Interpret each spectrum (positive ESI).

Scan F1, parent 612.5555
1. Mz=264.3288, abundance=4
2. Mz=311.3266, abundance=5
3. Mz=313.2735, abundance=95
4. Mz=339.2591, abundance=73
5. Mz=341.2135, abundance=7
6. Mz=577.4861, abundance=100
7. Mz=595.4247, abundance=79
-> Composition C37H74NO5+; not identified further. This scan alone may not settle the call. Much of the strong signal is not assigned to this ion. Observed at 23.3 min.

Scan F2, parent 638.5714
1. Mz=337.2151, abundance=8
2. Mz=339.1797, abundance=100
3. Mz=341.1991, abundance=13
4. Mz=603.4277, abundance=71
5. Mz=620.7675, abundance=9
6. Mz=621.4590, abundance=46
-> Best ion formula, uncertain: C39H76NO5+. This scan alone may not settle the call. Much of the strong signal is not assigned to this ion. Observed at 23.3 min.

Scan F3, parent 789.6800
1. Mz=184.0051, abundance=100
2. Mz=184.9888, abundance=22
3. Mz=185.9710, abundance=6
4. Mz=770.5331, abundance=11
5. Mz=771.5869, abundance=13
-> Best ion formula, uncertain: C45H94N2O6P+. Another ion of the same compound would help confirm this. Much of the strong signal is not assigned to this ion. Observed at 23.4 min.

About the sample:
Source: Homo sapiens
Instrument: LTQ Velos ETD
Preparation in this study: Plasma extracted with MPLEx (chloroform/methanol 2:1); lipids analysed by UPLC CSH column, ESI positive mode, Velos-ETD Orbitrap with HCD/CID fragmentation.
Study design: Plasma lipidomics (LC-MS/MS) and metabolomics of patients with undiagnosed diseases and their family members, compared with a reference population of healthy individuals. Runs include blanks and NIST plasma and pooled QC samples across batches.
Material: blood plasma
Method: LC-MS/MS lipidomics, positive mode
Clinical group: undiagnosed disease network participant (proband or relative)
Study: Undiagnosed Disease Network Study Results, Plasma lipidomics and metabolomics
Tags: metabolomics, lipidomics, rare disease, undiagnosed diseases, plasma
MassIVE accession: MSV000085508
